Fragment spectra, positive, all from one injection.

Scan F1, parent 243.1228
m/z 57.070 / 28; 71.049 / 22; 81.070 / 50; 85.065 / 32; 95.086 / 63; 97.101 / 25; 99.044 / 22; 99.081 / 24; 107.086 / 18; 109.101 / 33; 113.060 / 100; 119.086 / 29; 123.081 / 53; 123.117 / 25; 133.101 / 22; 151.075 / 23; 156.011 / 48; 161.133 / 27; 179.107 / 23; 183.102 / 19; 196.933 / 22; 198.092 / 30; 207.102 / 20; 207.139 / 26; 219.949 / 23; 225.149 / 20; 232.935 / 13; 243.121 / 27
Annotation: Likely formula C12H18O5 ([M+H]+, ion C12H19O5+). Confidence 0.80. Retention time: 26 s.
Peaks: 243.121 C12H19O5+ precursor; 207.102 C12H15O3+; 183.102 C10H15O3+; 179.107 C11H15O2+; 151.075 C9H11O2+; 133.101 C10H13+; 123.117 C9H15+; 123.081 C8H11O+; 119.086 C9H11+; 113.060 C6H9O2+; 109.101 C8H13+; 107.086 C8H11+; 99.081 C6H11O+; 99.044 C5H7O2+; 97.101 C7H13+; 95.086 C7H11+; 85.065 C5H9O+; 81.070 C6H9+; 71.049 C4H7O+; 57.070 C4H9+

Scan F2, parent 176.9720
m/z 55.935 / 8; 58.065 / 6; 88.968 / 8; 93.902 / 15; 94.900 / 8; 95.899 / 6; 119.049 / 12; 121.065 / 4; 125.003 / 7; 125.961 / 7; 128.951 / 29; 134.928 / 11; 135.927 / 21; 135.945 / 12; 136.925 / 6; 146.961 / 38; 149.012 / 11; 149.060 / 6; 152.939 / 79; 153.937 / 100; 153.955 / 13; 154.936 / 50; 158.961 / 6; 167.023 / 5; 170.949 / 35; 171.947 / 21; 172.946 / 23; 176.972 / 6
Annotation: Likely inorganic or metal-containing ion. Confidence 0.65. Retention time: 15 s.

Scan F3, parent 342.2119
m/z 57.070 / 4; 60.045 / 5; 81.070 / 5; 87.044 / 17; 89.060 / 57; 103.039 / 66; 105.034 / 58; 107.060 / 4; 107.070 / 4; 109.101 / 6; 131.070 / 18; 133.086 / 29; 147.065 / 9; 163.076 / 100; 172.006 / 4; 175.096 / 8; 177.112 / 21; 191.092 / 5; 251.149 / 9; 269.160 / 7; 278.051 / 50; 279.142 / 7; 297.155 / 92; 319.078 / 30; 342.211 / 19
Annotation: Likely formula C14H28O8 ([M+NH4]+, ion C14H32NO8+). Confidence 0.85. Retention time: 99 s.
Candidates for C14H28O8 [M+NH4]+, with the chance of each: CCOC(=O)COCCOCCOCCOCCOCCO 12%; none of these 88%
Peaks: 342.211 C14H32NO8+ precursor; 297.155 C12H25O8+; 269.160 C11H25O7+; 251.149 C11H23O6+; 177.112 C8H17O4+; 175.096 C8H15O4+; 163.076 C10H11O2+; 147.065 C6H11O4+; 133.086 C6H13O3+; 131.070 C6H11O3+; 109.101 C8H13+; 107.070 C4H11O3+; 105.034 C7H5O+; 103.039 C4H7O3+; 89.060 C4H9O2+; 87.044 C4H7O2+; 81.070 C6H9+

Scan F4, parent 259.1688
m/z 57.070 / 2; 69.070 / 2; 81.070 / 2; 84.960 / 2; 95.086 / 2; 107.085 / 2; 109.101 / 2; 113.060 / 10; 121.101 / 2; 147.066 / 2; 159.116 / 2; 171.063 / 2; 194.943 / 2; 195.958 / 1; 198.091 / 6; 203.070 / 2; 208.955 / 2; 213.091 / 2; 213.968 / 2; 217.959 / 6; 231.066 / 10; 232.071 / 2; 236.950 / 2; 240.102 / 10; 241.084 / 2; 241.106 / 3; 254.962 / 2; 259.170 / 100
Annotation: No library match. No confident formula. Fragments with one fitting formula: 121.101 C9H13+, 113.060 C6H9O2+, 109.101 C8H13+, 107.085 C8H11+, 95.086 C7H11+, 81.070 C6H9+, 69.070 C5H9+, 57.070 C4H9+. Retention time: 86 s.

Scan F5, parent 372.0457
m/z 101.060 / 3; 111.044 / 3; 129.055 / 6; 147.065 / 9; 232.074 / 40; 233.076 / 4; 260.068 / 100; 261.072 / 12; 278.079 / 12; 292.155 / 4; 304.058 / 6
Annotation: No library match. No confident formula. Fragments with one fitting formula: 147.065 C6H11O4+, 129.055 C6H9O3+. Retention time: 30 s.

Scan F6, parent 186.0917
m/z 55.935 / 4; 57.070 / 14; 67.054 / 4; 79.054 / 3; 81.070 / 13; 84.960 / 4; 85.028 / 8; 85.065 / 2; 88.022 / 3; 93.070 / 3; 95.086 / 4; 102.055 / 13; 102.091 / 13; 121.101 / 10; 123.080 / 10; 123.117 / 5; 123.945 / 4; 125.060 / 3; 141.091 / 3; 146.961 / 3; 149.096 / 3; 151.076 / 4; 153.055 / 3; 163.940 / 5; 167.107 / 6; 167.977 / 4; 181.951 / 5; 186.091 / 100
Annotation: Tentative composition C12H12NO+. Retention time: 40 s.

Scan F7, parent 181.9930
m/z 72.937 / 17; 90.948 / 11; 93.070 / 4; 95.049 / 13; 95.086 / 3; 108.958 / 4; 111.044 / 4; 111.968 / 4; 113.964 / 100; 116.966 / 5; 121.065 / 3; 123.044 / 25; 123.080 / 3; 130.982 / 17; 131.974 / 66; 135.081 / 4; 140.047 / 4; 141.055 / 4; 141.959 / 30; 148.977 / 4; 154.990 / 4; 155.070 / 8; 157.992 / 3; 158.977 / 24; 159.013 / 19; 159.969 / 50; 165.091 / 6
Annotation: Likely inorganic or metal-containing ion. Confidence 0.80. Retention time: 22 s.

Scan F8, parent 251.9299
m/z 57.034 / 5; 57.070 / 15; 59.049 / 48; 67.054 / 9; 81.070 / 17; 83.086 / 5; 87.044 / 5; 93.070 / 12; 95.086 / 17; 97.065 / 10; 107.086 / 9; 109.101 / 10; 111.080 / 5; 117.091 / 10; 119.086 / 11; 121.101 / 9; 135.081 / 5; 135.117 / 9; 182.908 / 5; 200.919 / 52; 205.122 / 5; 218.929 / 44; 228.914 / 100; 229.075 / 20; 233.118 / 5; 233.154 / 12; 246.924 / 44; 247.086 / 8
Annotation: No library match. No confident formula. Retention time: 62 s.

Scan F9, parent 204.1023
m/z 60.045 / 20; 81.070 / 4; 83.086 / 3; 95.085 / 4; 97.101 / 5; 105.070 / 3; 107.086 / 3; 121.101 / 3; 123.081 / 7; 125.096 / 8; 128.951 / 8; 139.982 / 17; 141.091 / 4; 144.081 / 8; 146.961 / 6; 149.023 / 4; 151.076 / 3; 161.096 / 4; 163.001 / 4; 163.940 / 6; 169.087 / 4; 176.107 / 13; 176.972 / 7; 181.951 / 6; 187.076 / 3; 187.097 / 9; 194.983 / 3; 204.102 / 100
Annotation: Tentative composition C12H14NO2+. Confidence 0.68. Retention time: 57 s.
Peaks: 204.102 C12H14NO2+ precursor; 187.076 C12H11O2+; 176.107 C11H14NO+; 161.096 C11H13O+; 151.076 C9H11O2+; 144.081 C10H10N+; 123.081 C8H11O+; 121.101 C9H13+; 107.086 C8H11+; 105.070 C8H9+; 95.085 C7H11+; 83.086 C6H11+; 81.070 C6H9+; 60.045 C2H6NO+

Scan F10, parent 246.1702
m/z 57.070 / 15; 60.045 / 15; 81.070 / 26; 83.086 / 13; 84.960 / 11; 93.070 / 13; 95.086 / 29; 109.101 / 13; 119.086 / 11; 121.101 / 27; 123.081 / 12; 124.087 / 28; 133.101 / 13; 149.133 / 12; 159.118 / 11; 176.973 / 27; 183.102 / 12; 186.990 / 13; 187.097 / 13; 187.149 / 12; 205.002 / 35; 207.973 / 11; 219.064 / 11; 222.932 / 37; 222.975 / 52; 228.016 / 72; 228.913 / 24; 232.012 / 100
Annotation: Tentative composition C12H24NO4+. Retention time: 24 s.

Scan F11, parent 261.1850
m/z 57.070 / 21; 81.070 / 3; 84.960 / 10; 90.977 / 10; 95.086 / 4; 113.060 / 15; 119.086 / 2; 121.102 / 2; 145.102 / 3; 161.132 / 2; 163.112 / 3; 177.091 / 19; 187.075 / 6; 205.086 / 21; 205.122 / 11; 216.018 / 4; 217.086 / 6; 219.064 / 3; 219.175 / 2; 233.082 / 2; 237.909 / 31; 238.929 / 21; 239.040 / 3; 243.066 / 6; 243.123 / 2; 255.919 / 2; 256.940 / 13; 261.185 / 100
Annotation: Composition C17H25O2+; not identified further. This scan alone may not settle the call. Retention time: 81 s.

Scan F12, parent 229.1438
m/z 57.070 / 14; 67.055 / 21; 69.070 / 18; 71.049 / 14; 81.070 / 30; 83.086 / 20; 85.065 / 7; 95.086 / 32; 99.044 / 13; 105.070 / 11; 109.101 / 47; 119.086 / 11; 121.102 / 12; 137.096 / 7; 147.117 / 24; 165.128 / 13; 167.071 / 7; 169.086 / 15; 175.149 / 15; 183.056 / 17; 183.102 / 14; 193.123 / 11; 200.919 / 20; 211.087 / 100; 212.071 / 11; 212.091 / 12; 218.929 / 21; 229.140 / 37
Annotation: Tentative composition C12H21O4+. Confidence 0.86. Retention time: 48 s.
Peaks: 193.123 C12H17O2+; 183.102 C10H15O3+; 169.086 C9H13O3+; 167.071 C9H11O3+; 165.128 C11H17O+; 147.117 C11H15+; 137.096 C9H13O+; 121.102 C9H13+; 119.086 C9H11+; 109.101 C8H13+; 105.070 C8H9+; 99.044 C5H7O2+; 95.086 C7H11+; 85.065 C5H9O+; 83.086 C6H11+; 81.070 C6H9+; 71.049 C4H7O+; 69.070 C5H9+; 67.055 C5H7+; 57.070 C4H9+

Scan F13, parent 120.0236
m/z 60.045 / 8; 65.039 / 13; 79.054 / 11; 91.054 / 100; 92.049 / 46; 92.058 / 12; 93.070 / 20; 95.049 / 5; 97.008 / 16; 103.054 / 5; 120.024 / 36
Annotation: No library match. No confident formula. Fragments with one fitting formula: 60.045 C2H6NO+. Retention time: 46 s.

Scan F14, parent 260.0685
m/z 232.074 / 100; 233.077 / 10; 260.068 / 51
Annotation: Tentative composition C12H15KNO3+. Another ion of the same compound would help confirm this. Confidence 0.58. Retention time: 30 s.
Peaks: 260.068 C12H15KNO3+ precursor; 232.074 C11H15KNO2+

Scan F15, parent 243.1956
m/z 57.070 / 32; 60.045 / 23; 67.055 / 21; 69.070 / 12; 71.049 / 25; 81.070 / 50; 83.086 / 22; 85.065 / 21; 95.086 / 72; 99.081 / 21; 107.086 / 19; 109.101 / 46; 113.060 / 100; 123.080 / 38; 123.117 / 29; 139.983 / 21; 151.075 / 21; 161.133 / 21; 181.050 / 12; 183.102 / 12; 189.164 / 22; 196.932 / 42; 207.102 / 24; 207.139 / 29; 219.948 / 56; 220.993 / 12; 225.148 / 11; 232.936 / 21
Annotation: Likely formula C14H26O3 ([M+H]+, ion C14H27O3+). Confidence 0.85. Retention time: 49 s.
Peaks: 189.164 C14H21+; 161.133 C12H17+; 123.117 C9H15+; 123.080 C8H11O+; 113.060 C6H9O2+; 109.101 C8H13+; 107.086 C8H11+; 99.081 C6H11O+; 95.086 C7H11+; 85.065 C5H9O+; 83.086 C6H11+; 81.070 C6H9+; 71.049 C4H7O+; 69.070 C5H9+; 67.055 C5H7+; 57.070 C4H9+

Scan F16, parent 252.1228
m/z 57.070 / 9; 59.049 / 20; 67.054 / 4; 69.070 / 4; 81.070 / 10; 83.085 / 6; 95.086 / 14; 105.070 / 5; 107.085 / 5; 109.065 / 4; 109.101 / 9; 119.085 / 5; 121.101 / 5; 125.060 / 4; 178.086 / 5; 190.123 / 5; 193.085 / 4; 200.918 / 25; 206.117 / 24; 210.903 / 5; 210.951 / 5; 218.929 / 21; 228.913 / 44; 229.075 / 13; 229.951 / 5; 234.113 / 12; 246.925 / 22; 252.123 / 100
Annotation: Tentative composition C13H18NO4+. Retention time: 27 s.

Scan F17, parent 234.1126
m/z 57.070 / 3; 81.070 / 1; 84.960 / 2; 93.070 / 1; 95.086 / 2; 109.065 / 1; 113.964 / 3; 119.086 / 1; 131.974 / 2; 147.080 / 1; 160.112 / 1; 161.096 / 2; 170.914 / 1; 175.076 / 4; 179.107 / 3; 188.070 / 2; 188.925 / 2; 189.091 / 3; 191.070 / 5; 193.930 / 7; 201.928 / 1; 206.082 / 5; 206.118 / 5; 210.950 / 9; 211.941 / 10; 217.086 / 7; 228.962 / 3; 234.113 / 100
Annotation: Tentative composition C13H16NO3+. Confidence 0.72. Retention time: 22 s.
Peaks: 234.113 C13H16NO3+ precursor; 217.086 C13H13O3+; 206.118 C12H16NO2+; 206.082 C11H12NO3+; 191.070 C11H11O3+; 189.091 C12H13O2+; 188.070 C11H10NO2+; 179.107 C11H15O2+; 175.076 C11H11O2+; 161.096 C11H13O+; 160.112 C11H14N+; 147.080 C10H11O+; 119.086 C9H11+; 109.065 C7H9O+; 95.086 C7H11+; 93.070 C7H9+; 81.070 C6H9+; 57.070 C4H9+

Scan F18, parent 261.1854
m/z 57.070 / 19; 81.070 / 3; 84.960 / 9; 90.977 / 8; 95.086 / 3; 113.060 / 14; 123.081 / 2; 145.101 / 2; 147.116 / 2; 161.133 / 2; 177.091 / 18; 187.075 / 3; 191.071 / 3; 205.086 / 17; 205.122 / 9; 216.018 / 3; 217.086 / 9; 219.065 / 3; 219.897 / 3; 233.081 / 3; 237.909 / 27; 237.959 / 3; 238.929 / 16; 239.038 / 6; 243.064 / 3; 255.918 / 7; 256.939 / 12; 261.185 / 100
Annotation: Tentative composition C17H25O2+. This scan alone may not settle the call. Retention time: 59 s.

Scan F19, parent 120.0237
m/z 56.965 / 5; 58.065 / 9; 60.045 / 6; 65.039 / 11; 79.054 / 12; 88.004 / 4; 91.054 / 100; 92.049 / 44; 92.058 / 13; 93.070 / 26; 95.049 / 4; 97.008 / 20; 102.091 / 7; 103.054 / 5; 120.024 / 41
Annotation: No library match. No confident formula. Fragments with one fitting formula: 60.045 C2H6NO+. Retention time: 20 s.

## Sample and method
Mass spectrometer: Q Exactive
Sample: run type: standard; method: C18 reverse phase, positive ESI, Q Exactive; extract: ethyl acetate
Dataset: Chemical and Genetic Fungal Diversity
